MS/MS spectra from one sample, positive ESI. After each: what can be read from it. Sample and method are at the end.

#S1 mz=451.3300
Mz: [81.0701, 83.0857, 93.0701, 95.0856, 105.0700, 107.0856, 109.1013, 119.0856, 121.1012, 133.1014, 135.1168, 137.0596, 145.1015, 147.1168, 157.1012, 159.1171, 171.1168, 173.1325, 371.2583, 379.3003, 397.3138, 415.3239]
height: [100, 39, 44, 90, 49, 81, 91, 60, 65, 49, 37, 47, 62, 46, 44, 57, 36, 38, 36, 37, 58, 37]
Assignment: Small ions: 173.1325 C13H17+, 171.1168 C13H15+, 159.1171 C12H15+, 157.1012 C12H13+, 147.1168 C11H15+, 145.1015 C11H13+, 135.1168 C10H15+, 119.0856 C9H11+, 109.1013 C8H13+, 107.0856 C8H11+, 105.0700 C8H9+, 95.0856 C7H11+, 93.0701 C7H9+, 83.0857 C6H11+, 81.0701 C6H9+. Formula candidates: C29H43N2O2+ 0.13. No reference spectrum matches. RT 4.1 min.

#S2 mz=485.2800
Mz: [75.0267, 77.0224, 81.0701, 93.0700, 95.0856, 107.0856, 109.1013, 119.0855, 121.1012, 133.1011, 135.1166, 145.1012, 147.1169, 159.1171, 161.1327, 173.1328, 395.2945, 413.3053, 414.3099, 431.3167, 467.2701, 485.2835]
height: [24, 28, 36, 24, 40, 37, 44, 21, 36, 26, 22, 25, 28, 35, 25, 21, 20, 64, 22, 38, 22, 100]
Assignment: Mass differences fit H2O to 467.2701. Small ions: 173.1328 C13H17+, 161.1327 C12H17+, 159.1171 C12H15+, 147.1169 C11H15+, 145.1012 C11H13+, 135.1166 C10H15+, 119.0855 C9H11+, 109.1013 C8H13+, 107.0856 C8H11+, 95.0856 C7H11+, 93.0700 C7H9+, 81.0701 C6H9+, 77.0224 C2H5O3+. No confident formula. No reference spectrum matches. RT 4.1 min.

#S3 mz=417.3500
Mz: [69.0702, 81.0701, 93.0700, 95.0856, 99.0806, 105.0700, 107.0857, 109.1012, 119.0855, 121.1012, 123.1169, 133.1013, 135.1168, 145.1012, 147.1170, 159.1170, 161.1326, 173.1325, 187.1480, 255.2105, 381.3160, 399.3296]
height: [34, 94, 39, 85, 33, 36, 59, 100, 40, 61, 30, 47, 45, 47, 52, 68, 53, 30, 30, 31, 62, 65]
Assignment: Small ions: 173.1325 C13H17+, 161.1326 C12H17+, 159.1170 C12H15+, 147.1170 C11H15+, 145.1012 C11H13+, 135.1168 C10H15+, 123.1169 C9H15+, 119.0855 C9H11+, 109.1012 C8H13+, 107.0857 C8H11+, 105.0700 C8H9+, 95.0856 C7H11+, 93.0700 C7H9+, 81.0701 C6H9+, 69.0702 C5H9+. Formula candidates: C31H45+ 0.12. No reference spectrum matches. RT 4.1 min.

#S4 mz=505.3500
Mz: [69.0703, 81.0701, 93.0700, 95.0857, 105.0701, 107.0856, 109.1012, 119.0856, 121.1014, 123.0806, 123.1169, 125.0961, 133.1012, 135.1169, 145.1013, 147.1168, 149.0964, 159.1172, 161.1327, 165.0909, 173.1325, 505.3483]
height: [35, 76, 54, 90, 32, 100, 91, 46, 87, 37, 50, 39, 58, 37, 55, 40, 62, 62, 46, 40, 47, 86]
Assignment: Formula candidates: C30H49O6+ 0.71; C25H49N2O8+ 0.13; C28H50NaO6+ 0.09. Top candidate: [M+H]+ of C30H48O6. Under C30H49O6+: peaks explained: 173.1325 C13H17+, 165.0909 C10H13O2+, 161.1327 C12H17+, 159.1172 C12H15+, 149.0964 C10H13O+, 147.1168 C11H15+, 145.1013 C11H13+, 135.1169 C10H15+, 125.0961 C8H13O+, 123.1169 C9H15+, 123.0806 C8H11O+, 119.0856 C9H11+, 109.1012 C8H13+, 107.0856 C8H11+, 105.0701 C8H9+, 95.0857 C7H11+, 93.0700 C7H9+, 81.0701 C6H9+, 69.0703 C5H9+. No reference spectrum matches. RT 4.1 min.

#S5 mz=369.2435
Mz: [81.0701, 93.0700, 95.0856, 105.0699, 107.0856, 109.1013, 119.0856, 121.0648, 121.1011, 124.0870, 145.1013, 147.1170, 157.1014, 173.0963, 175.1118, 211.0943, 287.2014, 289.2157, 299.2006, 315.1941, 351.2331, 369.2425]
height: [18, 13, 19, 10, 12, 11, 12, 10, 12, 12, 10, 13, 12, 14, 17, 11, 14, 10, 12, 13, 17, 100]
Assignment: Ion formula probably C24H33O3+. A better scan would help confirm this. RT 4.1 min.
Annotated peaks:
  81.0701 C6H9+
  93.0700 C7H9+
  95.0856 C7H11+
  105.0699 C8H9+
  107.0856 C8H11+
  109.1013 C8H13+
  119.0856 C9H11+
  121.0648 C8H9O+
  145.1013 C11H13+
  147.1170 C11H15+
  157.1014 C12H13+
  173.0963 C12H13O+
  175.1118 C12H15O+
  287.2014 C19H27O2+
  289.2157 C19H29O2+
  299.2006 C20H27O2+
  315.1941 C20H27O3+
  351.2331 C24H31O2+
  369.2425 C24H33O3+ (precursor)

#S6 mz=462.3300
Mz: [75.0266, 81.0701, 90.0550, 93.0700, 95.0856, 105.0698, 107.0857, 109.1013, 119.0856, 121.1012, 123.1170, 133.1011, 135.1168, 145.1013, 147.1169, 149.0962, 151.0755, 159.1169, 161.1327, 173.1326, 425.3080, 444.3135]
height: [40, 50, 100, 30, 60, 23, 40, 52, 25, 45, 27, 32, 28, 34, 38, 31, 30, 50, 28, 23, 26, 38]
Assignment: Small ions: 173.1326 C13H17+, 161.1327 C12H17+, 159.1169 C12H15+, 147.1169 C11H15+, 145.1013 C11H13+, 135.1168 C10H15+, 123.1170 C9H15+, 119.0856 C9H11+, 109.1013 C8H13+, 107.0857 C8H11+, 105.0698 C8H9+, 95.0856 C7H11+, 93.0700 C7H9+, 90.0550 C3H8NO2+, 81.0701 C6H9+. No confident formula. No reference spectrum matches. RT 4.1 min.

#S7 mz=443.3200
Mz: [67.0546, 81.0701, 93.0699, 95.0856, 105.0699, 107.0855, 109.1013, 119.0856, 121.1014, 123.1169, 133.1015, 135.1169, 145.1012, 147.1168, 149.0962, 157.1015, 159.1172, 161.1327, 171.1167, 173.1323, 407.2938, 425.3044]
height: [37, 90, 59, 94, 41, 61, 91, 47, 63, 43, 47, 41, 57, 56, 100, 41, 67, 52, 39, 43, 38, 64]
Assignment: Small ions: 173.1323 C13H17+, 171.1167 C13H15+, 161.1327 C12H17+, 159.1172 C12H15+, 157.1015 C12H13+, 147.1168 C11H15+, 145.1012 C11H13+, 135.1169 C10H15+, 123.1169 C9H15+, 119.0856 C9H11+, 109.1013 C8H13+, 107.0855 C8H11+, 105.0699 C8H9+, 95.0856 C7H11+, 93.0699 C7H9+, 81.0701 C6H9+, 67.0546 C5H7+. No confident formula. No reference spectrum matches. RT 4.2 min.

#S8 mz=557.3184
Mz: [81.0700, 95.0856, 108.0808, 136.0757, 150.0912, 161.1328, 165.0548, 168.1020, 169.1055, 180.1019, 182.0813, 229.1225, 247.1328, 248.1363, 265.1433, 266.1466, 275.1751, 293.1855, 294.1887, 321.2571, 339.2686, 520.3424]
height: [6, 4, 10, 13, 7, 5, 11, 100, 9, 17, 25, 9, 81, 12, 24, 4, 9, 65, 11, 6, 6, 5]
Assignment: Small ions: 161.1328 C12H17+, 108.0808 C7H10N+, 81.0700 C6H9+. No confident formula. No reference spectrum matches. RT 4.2 min.

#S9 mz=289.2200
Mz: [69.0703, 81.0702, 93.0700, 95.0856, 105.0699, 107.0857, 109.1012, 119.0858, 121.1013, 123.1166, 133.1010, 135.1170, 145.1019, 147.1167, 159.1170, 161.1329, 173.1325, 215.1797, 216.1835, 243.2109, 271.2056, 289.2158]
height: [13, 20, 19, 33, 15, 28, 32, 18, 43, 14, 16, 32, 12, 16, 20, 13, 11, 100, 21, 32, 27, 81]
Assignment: Small ions: 81.0702 C6H9+, 69.0703 C5H9+. No confident formula. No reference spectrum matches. RT 4.2 min.

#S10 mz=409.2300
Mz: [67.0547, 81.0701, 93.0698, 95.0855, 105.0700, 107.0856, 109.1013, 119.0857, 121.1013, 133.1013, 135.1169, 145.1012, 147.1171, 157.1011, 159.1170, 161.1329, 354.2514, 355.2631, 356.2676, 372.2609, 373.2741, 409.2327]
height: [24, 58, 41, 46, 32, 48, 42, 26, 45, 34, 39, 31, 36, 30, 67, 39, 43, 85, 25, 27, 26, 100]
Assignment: Small ions: 161.1329 C12H17+, 159.1170 C12H15+, 157.1011 C12H13+, 147.1171 C11H15+, 145.1012 C11H13+, 135.1169 C10H15+, 119.0857 C9H11+, 109.1013 C8H13+, 107.0856 C8H11+, 105.0700 C8H9+, 95.0855 C7H11+, 93.0698 C7H9+, 81.0701 C6H9+, 67.0547 C5H7+. No confident formula. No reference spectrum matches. RT 4.2 min.

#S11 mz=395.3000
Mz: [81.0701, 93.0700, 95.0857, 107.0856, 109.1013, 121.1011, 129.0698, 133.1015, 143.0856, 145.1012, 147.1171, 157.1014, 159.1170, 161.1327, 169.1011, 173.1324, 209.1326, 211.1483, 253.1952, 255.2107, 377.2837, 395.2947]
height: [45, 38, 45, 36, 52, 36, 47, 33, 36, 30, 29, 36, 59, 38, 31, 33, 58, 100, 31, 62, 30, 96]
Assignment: Small ions: 173.1324 C13H17+, 169.1011 C13H13+, 161.1327 C12H17+, 159.1170 C12H15+, 157.1014 C12H13+, 147.1171 C11H15+, 145.1012 C11H13+, 143.0856 C11H11+, 129.0698 C10H9+, 109.1013 C8H13+, 107.0856 C8H11+, 95.0857 C7H11+, 93.0700 C7H9+, 81.0701 C6H9+. Formula candidates: C20H43O7+ 0.30. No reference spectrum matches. RT 4.2 min.

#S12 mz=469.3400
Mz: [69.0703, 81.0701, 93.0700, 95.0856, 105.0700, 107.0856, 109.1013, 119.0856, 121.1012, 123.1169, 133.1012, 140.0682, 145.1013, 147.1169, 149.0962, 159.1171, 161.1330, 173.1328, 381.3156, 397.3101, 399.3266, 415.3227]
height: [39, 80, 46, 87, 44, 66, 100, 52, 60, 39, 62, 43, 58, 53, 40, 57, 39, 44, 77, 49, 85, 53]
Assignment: Small ions: 173.1328 C13H17+, 161.1330 C12H17+, 159.1171 C12H15+, 147.1169 C11H15+, 145.1013 C11H13+, 123.1169 C9H15+, 119.0856 C9H11+, 109.1013 C8H13+, 107.0856 C8H11+, 105.0700 C8H9+, 95.0856 C7H11+, 93.0700 C7H9+, 81.0701 C6H9+, 69.0703 C5H9+. Formula candidates: C29H45N2O3+ 0.10. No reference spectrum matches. RT 4.2 min.

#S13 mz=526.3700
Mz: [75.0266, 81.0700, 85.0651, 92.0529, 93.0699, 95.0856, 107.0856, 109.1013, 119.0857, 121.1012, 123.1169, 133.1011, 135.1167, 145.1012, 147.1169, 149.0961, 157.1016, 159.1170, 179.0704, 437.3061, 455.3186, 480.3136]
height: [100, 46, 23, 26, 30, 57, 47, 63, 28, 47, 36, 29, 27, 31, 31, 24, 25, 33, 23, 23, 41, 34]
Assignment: Small ions: 159.1170 C12H15+, 157.1016 C12H13+, 147.1169 C11H15+, 145.1012 C11H13+, 135.1167 C10H15+, 123.1169 C9H15+, 119.0857 C9H11+, 109.1013 C8H13+, 107.0856 C8H11+, 95.0856 C7H11+, 93.0699 C7H9+, 85.0651 C5H9O+, 81.0700 C6H9+. No confident formula. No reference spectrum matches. RT 4.2 min.

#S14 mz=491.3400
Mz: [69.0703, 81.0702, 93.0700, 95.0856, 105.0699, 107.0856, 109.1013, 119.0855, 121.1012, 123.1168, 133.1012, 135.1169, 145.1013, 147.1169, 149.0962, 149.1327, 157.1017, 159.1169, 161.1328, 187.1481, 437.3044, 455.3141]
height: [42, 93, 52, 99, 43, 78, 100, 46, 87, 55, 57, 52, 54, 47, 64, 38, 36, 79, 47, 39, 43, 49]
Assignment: Ion formula probably C29H47O6+. This ion alone may not settle the call. RT 4.2 min.
Annotated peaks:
  69.0703 C5H9+
  81.0702 C6H9+
  93.0700 C7H9+
  95.0856 C7H11+
  105.0699 C8H9+
  107.0856 C8H11+
  109.1013 C8H13+
  119.0855 C9H11+
  123.1168 C9H15+
  135.1169 C10H15+
  145.1013 C11H13+
  147.1169 C11H15+
  149.0962 C10H13O+
  149.1327 C11H17+
  157.1017 C12H13+
  159.1169 C12H15+
  161.1328 C12H17+
  187.1481 C14H19+
  437.3044 C29H41O3+
  455.3141 C29H43O4+

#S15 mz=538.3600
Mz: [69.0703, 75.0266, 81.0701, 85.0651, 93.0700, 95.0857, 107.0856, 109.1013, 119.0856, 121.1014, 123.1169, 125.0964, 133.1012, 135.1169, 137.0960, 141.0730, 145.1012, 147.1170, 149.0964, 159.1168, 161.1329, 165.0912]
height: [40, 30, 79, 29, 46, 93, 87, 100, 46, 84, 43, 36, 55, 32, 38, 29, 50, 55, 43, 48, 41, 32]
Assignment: Small ions: 161.1329 C12H17+, 159.1168 C12H15+, 147.1170 C11H15+, 145.1012 C11H13+, 135.1169 C10H15+, 125.0964 C8H13O+, 123.1169 C9H15+, 119.0856 C9H11+, 109.1013 C8H13+, 107.0856 C8H11+, 95.0857 C7H11+, 93.0700 C7H9+, 85.0651 C5H9O+, 81.0701 C6H9+, 69.0703 C5H9+. Formula candidates: C26H52NO10+ 0.32. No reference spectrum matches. RT 4.2 min.

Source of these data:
Organism: Rattus norvegicus
MS platform: Q Exactive
Material: feces
Data set: ONR RatStudy
Keywords: Sleep Deprivation
